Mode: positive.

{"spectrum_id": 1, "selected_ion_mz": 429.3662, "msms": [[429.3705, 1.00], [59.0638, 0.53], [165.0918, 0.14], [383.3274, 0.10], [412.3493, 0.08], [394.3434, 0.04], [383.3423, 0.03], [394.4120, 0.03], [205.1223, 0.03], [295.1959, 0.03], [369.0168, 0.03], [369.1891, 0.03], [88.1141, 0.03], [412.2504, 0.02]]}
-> Composition C24H49N2O4+; not identified further. This ion alone may not settle the call. tR 250 s.

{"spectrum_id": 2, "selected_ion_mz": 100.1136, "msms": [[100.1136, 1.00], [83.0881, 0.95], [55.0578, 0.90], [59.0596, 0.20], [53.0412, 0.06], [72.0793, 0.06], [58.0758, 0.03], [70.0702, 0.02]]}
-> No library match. Formula: undetermined. Mass differences fit NH3 to 83.0881. tR 234 s.

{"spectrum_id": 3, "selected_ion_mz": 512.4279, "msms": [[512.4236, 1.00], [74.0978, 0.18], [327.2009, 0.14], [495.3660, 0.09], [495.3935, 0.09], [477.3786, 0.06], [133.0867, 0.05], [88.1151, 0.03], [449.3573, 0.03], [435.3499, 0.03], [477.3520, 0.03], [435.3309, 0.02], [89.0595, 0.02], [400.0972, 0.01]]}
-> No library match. Formula: undetermined. Small ions: 133.0867 C6H13O3+, 89.0595 C4H9O2+. Commonly read as 133.0867 (polyethylene glycol unit), though other structures fit. tR 237 s.

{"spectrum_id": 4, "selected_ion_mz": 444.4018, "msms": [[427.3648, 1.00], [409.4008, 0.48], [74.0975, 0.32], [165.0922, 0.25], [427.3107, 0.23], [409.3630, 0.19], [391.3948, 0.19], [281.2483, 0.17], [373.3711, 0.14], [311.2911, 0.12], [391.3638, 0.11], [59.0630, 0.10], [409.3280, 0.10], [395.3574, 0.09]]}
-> Tentative composition C26H54NO4+. tR 250 s.

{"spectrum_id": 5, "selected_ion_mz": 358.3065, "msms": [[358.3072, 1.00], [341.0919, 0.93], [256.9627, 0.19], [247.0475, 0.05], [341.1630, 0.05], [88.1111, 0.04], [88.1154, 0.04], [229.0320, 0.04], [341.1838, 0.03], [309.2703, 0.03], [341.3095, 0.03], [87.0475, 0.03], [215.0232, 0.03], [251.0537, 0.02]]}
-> Tentative composition C22H41NNaO+. This ion alone may not settle the call. Much of the strong signal is not assigned to this ion. tR 226 s.

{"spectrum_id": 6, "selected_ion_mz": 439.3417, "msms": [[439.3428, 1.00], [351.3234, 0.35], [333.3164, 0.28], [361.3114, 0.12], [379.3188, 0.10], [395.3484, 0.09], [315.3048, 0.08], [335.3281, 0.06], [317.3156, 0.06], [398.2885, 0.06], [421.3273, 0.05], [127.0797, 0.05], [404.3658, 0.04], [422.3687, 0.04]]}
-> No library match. Formula: undetermined. tR 237 s.

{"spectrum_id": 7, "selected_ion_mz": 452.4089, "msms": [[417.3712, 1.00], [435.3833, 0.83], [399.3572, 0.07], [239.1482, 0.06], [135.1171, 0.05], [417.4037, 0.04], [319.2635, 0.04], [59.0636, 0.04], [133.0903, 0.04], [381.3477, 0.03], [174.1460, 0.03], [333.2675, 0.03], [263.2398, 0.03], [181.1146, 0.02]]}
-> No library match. Tentative formulas, best first: C28H54NO3+ (47% of fragment height). Under C28H54NO3+: assigned ions: 435.3833 C28H51O3+, 417.3712 C28H49O2+, 135.1171 C10H15+. Mass differences fit NH3 to 435.3833. tR 237 s.

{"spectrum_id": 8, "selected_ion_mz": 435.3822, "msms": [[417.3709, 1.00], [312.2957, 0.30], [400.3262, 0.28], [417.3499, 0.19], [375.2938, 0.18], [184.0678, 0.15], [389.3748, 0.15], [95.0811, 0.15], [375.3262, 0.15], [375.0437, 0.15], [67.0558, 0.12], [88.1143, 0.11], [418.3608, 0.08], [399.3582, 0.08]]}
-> Tentative composition C28H51O3+. This scan alone may not settle the call. tR 234 s.

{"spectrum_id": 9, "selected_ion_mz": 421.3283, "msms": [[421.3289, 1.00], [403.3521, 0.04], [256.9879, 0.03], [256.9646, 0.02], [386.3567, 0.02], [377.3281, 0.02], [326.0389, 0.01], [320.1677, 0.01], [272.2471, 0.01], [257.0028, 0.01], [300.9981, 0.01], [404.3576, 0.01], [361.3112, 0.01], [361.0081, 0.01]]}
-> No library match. Formula: undetermined. Mass differences fit C2H4O2 to 361.3112. tR 234 s.

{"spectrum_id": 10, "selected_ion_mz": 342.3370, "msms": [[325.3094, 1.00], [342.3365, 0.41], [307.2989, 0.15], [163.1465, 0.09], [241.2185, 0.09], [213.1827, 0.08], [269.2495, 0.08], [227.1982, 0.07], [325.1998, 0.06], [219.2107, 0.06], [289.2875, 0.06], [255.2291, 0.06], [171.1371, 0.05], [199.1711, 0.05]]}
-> Composition C21H44NO2+; not identified further. This scan alone may not settle the call. Confidence 0.96. tR 239 s.
Assigned peaks: 171.1371: C10H19O2+; 269.2495: C17H33O2+ (C4H11N lost); 289.2875: C21H37+ (2 H2O + NH3 lost); 307.2989: C21H39O+ (H2O + NH3 lost); 325.3094: C21H41O2+ (NH3 lost); 342.3365: C21H44NO2+ (precursor)
Structure candidates for C21H40O2 [M+NH4]+, most likely first: 10-[(1R,2S)-2-octylcyclopropyl]decanoic acid, CCCCCCCCC1CC1CCCCCCCCCC(=O)O, p=9%; other, p=91%

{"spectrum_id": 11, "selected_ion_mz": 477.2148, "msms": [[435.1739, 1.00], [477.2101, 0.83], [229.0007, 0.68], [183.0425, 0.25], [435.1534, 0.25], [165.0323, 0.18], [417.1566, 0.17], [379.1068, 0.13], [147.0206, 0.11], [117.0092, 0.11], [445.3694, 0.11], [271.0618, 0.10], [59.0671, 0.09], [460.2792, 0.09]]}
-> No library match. Formula: undetermined. tR 235 s.

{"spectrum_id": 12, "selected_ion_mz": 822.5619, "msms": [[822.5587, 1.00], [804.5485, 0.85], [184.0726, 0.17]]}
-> Likely the lipid PC 38:6;O (C46H80NO9P, [M+H]+). Confidence 0.80. tR 233 s.
Assigned peaks: 184.0726: C5H15NO4P+; 804.5485: C46H79NO8P+ (H2O lost); 822.5587: C46H81NO9P+ (precursor)

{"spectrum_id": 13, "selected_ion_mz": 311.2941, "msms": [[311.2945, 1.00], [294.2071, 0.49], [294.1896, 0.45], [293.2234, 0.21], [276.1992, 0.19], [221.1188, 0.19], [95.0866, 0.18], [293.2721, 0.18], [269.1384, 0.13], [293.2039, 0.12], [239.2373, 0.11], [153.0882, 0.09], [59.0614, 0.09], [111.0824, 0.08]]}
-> Tentative composition C20H39O2+. tR 234 s.

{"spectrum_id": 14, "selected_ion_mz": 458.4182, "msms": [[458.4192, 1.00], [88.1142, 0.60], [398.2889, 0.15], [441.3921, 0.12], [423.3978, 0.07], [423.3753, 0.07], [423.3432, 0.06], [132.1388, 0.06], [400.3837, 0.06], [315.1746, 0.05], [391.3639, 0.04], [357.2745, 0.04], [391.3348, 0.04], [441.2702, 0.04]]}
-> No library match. Formula: undetermined. Mass differences fit NH3 to 441.3921. Small ions: 132.1388 C7H18NO+. tR 250 s.

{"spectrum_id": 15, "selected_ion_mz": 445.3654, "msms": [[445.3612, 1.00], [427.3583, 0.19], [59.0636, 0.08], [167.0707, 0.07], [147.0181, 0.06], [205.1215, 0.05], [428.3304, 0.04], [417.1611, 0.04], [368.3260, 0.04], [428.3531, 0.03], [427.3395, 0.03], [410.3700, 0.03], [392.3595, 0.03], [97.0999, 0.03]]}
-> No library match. Formula: undetermined. Mass differences fit H2O to 427.3583. tR 225 s.

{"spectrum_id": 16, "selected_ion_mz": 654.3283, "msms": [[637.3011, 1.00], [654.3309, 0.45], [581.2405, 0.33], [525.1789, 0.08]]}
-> [M+NH4]+ of C33H50O8P2; best candidate, uncertain: CC(C)(C)c1ccc(OP2(=O)OCC3(CO2)COP(=O)(Oc2ccc(C(C)(C)C)cc2C(C)(C)C)OC3)c(C(C)(C)C)c1. This scan alone may not settle the call. Confidence 0.54. tR 255 s.
Assigned peaks: 525.1789: C25H35O8P2+; 581.2405: C29H43O8P2+ (C4H11N lost); 637.3011: C33H51O8P2+ (NH3 lost); 654.3309: C33H54NO8P2+ (precursor)
Structure candidates for C33H50O8P2 [M+NH4]+, most likely first: CC(C)(C)c1ccc(OP2(=O)OCC3(CO2)COP(=O)(Oc2ccc(C(C)(C)C)cc2C(C)(C)C)OC3)c(C(C)(C)C)c1, p=54%; other, p=46%

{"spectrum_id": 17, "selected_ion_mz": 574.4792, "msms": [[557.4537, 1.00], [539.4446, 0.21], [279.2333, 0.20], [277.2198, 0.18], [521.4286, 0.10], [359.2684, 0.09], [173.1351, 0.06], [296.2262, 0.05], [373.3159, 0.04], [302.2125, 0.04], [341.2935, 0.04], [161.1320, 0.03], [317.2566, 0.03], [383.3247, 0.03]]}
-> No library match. Formula: undetermined. Mass differences fit NH3 to 557.4537, H2O + NH3 to 539.4446. tR 225 s.

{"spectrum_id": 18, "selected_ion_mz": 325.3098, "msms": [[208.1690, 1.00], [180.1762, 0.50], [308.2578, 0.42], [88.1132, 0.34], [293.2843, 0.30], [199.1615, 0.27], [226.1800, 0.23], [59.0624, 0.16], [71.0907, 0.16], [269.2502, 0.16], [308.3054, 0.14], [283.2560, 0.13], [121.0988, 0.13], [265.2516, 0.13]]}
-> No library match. Formula: undetermined. Mass differences fit CH4O to 293.2843, C4H8 to 269.2502. Small ions: 88.1132 C5H14N+. tR 239 s.

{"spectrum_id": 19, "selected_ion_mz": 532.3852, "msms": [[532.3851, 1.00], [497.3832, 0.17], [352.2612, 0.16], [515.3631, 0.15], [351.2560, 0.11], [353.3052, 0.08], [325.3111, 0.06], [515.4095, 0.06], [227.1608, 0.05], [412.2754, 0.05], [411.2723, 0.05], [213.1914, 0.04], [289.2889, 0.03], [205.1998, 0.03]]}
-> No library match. Formula: undetermined. Mass differences fit NH3 to 515.3631. tR 252 s.

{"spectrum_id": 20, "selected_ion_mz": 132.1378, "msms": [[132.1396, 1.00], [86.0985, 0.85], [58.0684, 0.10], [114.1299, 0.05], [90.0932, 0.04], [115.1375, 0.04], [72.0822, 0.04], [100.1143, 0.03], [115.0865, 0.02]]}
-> Composition C7H18NO+; not identified further. This scan alone may not settle the call. tR 257 s.

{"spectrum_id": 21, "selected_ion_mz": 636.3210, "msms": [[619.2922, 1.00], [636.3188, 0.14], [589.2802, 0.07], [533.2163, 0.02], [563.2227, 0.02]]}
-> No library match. Tentative formulas, best first: C35H46N3O8+ (93% of fragment height). tR 255 s.

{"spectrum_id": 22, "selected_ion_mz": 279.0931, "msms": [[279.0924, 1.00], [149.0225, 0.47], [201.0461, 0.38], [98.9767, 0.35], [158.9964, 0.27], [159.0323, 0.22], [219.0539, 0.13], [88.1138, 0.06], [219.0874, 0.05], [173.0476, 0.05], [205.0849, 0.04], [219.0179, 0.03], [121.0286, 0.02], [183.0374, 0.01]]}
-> Composition C18H16OP+; not identified further. Much of the strong signal is not assigned to this ion. tR 257 s.

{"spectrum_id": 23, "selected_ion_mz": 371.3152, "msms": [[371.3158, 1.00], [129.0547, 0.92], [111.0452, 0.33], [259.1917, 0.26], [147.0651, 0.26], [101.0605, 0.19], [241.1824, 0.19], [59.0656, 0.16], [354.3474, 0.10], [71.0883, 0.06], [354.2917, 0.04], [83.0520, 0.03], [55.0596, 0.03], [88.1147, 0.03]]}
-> [M+H]+ of C22H42O4; best candidate, uncertain: Di(2-ethylhexyl) adipate, CCCCC(CC)COC(=O)CCCCC(=O)OCC(CC)CCCC. Class: Fatty Acyls. Confidence 0.57. tR 249 s.
Assigned peaks: 101.0605: C5H9O2+; 111.0452: C6H7O2+; 129.0547: C6H9O3+; 147.0651: C6H11O4+; 259.1917: C14H27O4+; 371.3158: C22H43O4+ (precursor)
Structure candidates for C22H42O4 [M+H]+, most likely first: Di(2-ethylhexyl) adipate, CCCCC(CC)COC(=O)CCCCC(=O)OCC(CC)CCCC, p=57%; Dioctyl adipate, CCCCCCCCOC(=O)CCCCC(=O)OCCCCCCCC, p=12%; bis(6-methylheptyl) hexanedioate, CC(C)CCCCCOC(=O)CCCCC(=O)OCCCCCC(C)C, p=4%; other, p=27%

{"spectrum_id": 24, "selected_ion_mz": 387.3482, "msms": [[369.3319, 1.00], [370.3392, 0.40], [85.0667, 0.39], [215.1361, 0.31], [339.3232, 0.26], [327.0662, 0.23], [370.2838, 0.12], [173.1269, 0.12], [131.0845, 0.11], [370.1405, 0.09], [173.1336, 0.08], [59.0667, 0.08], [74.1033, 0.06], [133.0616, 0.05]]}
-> Tentative composition C23H47O4+. This scan alone may not settle the call. tR 239 s.

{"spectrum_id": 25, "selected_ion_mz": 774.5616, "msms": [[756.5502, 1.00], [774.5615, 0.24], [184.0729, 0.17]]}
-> Likely the lipid PC 34:2;O (C42H80NO9P, [M+H]+). Confidence 0.80. tR 238 s.
Assigned peaks: 184.0729: C5H15NO4P+; 756.5502: C42H79NO8P+ (H2O lost); 774.5615: C42H81NO9P+ (precursor)

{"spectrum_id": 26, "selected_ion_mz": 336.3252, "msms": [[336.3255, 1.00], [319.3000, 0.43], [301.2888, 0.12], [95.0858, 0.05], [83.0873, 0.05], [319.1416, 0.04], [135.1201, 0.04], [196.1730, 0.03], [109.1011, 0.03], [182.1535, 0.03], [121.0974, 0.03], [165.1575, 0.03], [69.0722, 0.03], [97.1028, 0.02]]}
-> Composition C22H42NO+; not identified further. This scan alone may not settle the call. Confidence 0.98. tR 226 s.
Assigned peaks: 95.0858: C7H11+; 109.1011: C8H13+; 182.1535: C11H20NO+; 301.2888: C22H37+ (H2O + NH3 lost); 319.3000: C22H39O+ (NH3 lost); 336.3255: C22H42NO+ (precursor)

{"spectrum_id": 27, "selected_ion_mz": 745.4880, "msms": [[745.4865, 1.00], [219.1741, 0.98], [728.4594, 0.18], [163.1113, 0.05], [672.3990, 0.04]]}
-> [M+NH4]+ of C44H61N3O6; best candidate, uncertain: CC(C)(C)c1cc(Cn2c(=O)n(Cc3cc(C(C)(C)C)c(O)c(C(C)(C)C)c3)c(=O)n(Cc3cc(C(C)(C)C)c(O)c(C(C)(C)C)c3)c2=O)ccc1O. Confidence 0.67. tR 251 s.
Assigned peaks: 163.1113: C11H15O+; 219.1741: C15H23O+; 728.4594: C44H62N3O6+ (NH3 lost); 745.4865: C44H65N4O6+ (precursor)
Structure candidates for C44H61N3O6 [M+NH4]+, most likely first: CC(C)(C)c1cc(Cn2c(=O)n(Cc3cc(C(C)(C)C)c(O)c(C(C)(C)C)c3)c(=O)n(Cc3cc(C(C)(C)C)c(O)c(C(C)(C)C)c3)c2=O)ccc1O, p=67%; other, p=33%

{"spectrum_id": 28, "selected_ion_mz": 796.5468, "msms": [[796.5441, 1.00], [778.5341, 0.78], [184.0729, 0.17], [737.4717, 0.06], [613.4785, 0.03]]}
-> Tentatively the lipid PC 34:2;O (C42H80NO9P, [M+Na]+). This ion alone may not settle the call. Confidence 0.66. tR 235 s.
Assigned peaks: 737.4717: C39H71NaO9P+ (C3H9N lost); 778.5341: C42H78NNaO8P+ (H2O lost); 796.5441: C42H80NNaO9P+ (precursor)

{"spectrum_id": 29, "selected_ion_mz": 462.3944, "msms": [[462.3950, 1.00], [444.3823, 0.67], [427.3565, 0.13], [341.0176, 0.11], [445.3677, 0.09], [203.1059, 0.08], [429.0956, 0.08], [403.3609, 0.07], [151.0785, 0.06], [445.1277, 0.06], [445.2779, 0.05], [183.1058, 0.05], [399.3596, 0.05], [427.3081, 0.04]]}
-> Tentative composition C29H52NO3+. This scan alone may not settle the call. Confidence 0.74. tR 240 s.
Assigned peaks: 203.1059: C13H15O2+; 399.3596: C28H47O+ (CH5NO2 lost); 427.3565: C29H47O2+ (H2O + NH3 lost); 444.3823: C29H50NO2+ (H2O lost); 445.3677: C29H49O3+ (NH3 lost); 462.3950: C29H52NO3+ (precursor)

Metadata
Run type: pooled QC
Title: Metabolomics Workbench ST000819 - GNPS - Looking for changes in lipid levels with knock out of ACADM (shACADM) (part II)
